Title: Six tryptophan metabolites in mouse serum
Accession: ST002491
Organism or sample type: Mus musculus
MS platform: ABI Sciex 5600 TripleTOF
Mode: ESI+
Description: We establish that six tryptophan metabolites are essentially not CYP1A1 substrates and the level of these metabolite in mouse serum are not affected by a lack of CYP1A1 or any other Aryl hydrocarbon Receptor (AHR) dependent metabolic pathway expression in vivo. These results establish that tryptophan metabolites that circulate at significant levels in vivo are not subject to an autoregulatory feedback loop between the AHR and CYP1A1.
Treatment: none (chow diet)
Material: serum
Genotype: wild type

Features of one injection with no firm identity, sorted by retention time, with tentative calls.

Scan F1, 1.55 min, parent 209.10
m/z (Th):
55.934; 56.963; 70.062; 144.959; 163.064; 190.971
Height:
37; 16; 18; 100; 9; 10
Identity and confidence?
Reads as inorganic or metal-containing ion. This scan alone may not settle the call. (p = 0.78)

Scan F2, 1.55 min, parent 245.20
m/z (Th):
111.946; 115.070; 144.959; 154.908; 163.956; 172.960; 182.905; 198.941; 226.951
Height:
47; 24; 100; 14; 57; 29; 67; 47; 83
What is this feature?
Reads as inorganic or metal-containing ion. This scan alone may not settle the call. (p = 0.78)

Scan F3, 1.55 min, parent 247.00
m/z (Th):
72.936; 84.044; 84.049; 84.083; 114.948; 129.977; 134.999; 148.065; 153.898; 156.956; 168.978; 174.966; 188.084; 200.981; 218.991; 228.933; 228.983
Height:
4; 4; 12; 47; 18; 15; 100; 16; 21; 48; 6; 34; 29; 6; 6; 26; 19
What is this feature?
Reads as inorganic or metal-containing ion. This scan alone may not settle the call. (p = 0.78)

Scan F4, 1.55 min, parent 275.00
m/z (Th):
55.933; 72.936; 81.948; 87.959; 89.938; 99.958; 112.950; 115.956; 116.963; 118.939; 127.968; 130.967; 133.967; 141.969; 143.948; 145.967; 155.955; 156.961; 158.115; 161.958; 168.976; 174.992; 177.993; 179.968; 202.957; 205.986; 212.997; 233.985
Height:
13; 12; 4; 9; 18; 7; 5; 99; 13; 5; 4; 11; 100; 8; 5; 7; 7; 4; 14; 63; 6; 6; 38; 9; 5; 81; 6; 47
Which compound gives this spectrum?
Reads as inorganic or metal-containing ion. (p = 0.80)

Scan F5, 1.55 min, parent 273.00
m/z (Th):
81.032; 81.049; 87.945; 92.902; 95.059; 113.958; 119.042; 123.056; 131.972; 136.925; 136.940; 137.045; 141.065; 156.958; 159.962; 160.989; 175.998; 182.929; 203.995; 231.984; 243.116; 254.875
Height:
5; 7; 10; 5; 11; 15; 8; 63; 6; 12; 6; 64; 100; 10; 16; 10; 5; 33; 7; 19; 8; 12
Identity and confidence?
Reads as inorganic or metal-containing ion. This scan alone may not settle the call. (p = 0.78)

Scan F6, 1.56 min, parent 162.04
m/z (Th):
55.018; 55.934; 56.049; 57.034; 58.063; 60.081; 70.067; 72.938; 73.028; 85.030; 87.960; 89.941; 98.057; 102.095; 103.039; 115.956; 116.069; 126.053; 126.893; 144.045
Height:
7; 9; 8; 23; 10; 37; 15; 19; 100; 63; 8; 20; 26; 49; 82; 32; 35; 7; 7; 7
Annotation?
Fragments with one fitting formula: 103.039 C4H7O3+, 57.034 C3H5O+, 56.049 C3H6N+, 55.018 C3H3O+.

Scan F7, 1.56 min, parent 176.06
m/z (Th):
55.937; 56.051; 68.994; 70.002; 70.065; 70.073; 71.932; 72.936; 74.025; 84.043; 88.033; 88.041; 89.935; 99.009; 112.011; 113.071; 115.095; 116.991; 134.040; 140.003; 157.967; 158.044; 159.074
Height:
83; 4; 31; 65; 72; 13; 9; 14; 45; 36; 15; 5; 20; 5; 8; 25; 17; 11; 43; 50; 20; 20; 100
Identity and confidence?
Reads as inorganic or metal-containing ion. This scan alone may not settle the call. (p = 0.78)

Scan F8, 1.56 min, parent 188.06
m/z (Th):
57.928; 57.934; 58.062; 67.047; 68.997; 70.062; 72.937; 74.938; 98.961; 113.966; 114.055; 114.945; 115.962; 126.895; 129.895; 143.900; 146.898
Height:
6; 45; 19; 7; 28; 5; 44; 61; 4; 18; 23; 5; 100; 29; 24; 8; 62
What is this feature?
Reads as inorganic or metal-containing ion. (p = 0.80)
